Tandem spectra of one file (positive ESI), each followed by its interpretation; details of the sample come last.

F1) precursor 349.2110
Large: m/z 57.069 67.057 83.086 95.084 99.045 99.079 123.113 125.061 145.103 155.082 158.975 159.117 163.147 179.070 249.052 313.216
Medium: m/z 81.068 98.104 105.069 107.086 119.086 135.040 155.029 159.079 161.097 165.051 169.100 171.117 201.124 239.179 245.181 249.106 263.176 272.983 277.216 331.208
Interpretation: Low-mass fragments fit 171.117 C13H15+, 163.147 C12H19+, 159.117 C12H15+, 119.086 C9H11+, 107.086 C8H11+, 99.045 C5H7O2+, 83.086 C6H11+, 57.069 C4H9+.

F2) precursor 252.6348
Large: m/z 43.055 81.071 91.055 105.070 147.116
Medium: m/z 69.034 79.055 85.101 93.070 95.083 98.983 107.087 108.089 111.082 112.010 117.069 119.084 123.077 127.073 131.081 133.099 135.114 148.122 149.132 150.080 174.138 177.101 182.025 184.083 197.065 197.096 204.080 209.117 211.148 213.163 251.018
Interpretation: Low-mass fragments fit 43.055 C3H7+.

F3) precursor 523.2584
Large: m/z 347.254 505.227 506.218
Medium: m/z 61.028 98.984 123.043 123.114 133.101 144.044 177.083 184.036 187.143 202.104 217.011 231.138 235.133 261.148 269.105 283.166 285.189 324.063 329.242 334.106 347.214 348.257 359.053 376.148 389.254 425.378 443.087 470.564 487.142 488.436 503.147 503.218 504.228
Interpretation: Low-mass fragments fit 133.101 C10H13+, 61.028 C2H5O2+.

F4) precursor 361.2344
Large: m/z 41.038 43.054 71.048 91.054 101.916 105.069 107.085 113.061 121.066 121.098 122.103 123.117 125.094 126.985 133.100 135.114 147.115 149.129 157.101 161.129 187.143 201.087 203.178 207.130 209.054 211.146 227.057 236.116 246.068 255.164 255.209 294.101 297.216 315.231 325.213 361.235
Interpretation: Tentative composition C20H34NaO4+. The call may need more than this one scan.
Annotated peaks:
- 41.038 = C3H5+
- 43.054 = C3H7+
- 71.048 = C4H7O+
- 91.054 = C7H7+
- 105.069 = C8H9+
- 107.085 = C8H11+
- 123.117 = C9H15+
- 125.094 = C6H14NaO+
- 133.100 = C10H13+
- 157.101 = C12H13+
- 203.178 = C15H23+ loss of C5H11NaO4
- 315.231 = C19H32NaO2+ loss of CH2O2
- 361.235 = C20H34NaO4+ precursor
Structure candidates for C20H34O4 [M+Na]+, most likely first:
- 0.07 aphidicolin, CC1(CO)C(O)CCC2(C)C1CCC1CC3CC12CCC3(O)CO
- 0.03 Kirenol, CC1(C(O)CO)C=C2CCC3C(C)(CO)CC(O)CC3(C)C2CC1
- 0.90 other

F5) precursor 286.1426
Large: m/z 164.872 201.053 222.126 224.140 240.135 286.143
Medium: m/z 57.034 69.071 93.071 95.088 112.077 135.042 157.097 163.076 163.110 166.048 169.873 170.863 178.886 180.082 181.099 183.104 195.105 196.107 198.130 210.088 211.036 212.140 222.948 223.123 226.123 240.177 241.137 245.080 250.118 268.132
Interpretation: Tentative composition C17H20NO3+.

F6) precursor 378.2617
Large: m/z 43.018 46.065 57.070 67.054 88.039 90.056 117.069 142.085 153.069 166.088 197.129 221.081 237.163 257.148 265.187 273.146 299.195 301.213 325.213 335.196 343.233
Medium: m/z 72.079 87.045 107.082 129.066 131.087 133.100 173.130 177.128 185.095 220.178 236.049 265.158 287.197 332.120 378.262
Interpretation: Precursor loses C3H9NO2 to 287.197. Low-mass fragments fit 131.087 C10H11+, 88.039 C3H6NO2+, 87.045 C4H7O2+, 72.079 C4H10N+, 67.054 C5H7+, 57.070 C4H9+, 46.065 C2H8N+, 43.018 C2H3O+.

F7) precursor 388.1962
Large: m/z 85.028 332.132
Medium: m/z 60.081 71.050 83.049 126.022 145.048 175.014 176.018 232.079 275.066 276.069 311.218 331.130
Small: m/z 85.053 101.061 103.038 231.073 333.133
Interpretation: Precursor loses C4H8 to 332.132. Low-mass fragments fit 85.028 C4H5O2+, 60.081 C3H10N+. Possible markers: 85.028 (the acylcarnitine marker).

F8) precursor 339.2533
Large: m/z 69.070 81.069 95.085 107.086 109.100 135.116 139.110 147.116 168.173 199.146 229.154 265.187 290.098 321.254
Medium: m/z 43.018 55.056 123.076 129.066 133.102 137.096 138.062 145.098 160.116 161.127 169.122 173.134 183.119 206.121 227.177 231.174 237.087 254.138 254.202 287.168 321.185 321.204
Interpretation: Low-mass fragments fit 168.173 C11H22N+, 147.116 C11H15+, 133.102 C10H13+, 107.086 C8H11+, 95.085 C7H11+, 69.070 C5H9+, 43.018 C2H3O+.

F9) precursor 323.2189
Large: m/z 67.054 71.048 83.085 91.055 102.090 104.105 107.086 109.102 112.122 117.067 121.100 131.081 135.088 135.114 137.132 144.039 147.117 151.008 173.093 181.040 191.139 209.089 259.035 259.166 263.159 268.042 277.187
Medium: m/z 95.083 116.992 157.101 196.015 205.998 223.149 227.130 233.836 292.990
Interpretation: Low-mass fragments fit 137.132 C10H17+, 109.102 C8H13+, 107.086 C8H11+, 91.055 C7H7+, 83.085 C6H11+, 67.054 C5H7+. Possible markers: 91.055 (benzyl or tropylium).

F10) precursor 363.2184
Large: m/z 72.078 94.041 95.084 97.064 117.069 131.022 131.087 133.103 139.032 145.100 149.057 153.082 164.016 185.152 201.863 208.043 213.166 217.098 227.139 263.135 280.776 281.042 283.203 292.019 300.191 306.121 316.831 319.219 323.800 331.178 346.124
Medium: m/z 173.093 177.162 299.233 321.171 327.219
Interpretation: Precursor loses C3H6 to 321.171.

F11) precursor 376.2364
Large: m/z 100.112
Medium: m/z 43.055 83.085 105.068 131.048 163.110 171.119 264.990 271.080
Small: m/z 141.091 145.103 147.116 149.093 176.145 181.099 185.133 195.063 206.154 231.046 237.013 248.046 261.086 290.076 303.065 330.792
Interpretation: Low-mass fragments fit 100.112 C6H14N+, 83.085 C6H11+, 43.055 C3H7+.

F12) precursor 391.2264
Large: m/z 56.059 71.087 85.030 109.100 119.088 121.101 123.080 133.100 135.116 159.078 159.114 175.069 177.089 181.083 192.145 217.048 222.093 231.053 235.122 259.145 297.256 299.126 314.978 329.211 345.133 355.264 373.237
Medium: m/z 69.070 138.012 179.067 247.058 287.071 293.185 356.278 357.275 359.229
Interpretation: Low-mass fragments fit 135.116 C10H15+, 121.101 C9H13+, 69.070 C5H9+.

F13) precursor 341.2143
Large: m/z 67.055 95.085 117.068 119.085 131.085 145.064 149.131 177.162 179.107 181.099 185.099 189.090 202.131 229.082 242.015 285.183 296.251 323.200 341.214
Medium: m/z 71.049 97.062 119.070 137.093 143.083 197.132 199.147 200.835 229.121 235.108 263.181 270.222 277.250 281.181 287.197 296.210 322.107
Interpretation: Low-mass fragments fit 131.085 C10H11+, 119.085 C9H11+, 119.070 C5H11O3+, 67.055 C5H7+. Candidate ion formulas, none certain: C19H33O3S+ (score 0.12, explains 47%).

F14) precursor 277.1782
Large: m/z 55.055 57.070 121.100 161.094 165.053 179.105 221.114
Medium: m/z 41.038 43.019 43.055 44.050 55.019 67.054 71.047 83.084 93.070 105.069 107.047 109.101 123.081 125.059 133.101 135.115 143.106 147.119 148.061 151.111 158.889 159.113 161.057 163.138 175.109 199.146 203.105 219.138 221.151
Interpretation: Likely formula C17H24O3 ([M+H]+, ion C17H25O3+). This scan alone may not settle the call.
Annotated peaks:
- 41.038 = C3H5+
- 43.055 = C3H7+
- 55.055 = C4H7+
- 57.070 = C4H9+
- 67.054 = C5H7+
- 83.084 = C6H11+ loss of C11H14O3
- 93.070 = C7H9+ loss of C10H16O3
- 105.069 = C8H9+ loss of C9H16O3
- 109.101 = C8H13+ loss of C9H12O3
- 121.100 = C9H13+ loss of C8H12O3
- 123.081 = C8H11O+ loss of C9H14O2
- 125.059 = C7H9O2+ loss of C10H16O
- 133.101 = C10H13+ loss of C7H12O3
- 143.106 = C8H15O2+ loss of C9H10O
- 151.111 = C10H15O+ loss of C7H10O2
- 203.105 = C13H15O2+ loss of C4H10O
- 219.138 = C14H19O2+ loss of C3H6O

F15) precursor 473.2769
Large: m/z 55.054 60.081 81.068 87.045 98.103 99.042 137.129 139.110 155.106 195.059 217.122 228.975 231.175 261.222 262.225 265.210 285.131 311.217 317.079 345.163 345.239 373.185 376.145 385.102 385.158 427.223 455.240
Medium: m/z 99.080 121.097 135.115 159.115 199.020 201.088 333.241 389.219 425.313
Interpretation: Low-mass fragments fit 87.045 C4H7O2+, 60.081 C3H10N+, 55.054 C4H7+.

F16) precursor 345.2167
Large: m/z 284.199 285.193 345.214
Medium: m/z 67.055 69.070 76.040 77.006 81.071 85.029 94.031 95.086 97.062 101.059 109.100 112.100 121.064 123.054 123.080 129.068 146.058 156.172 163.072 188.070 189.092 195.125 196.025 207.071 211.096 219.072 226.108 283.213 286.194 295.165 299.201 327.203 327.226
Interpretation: Tentative composition C20H29N2O3+.

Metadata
Sample origin: Homo sapiens
Mass spectrometer: 6545 Q-TOF LC/MS
Dataset: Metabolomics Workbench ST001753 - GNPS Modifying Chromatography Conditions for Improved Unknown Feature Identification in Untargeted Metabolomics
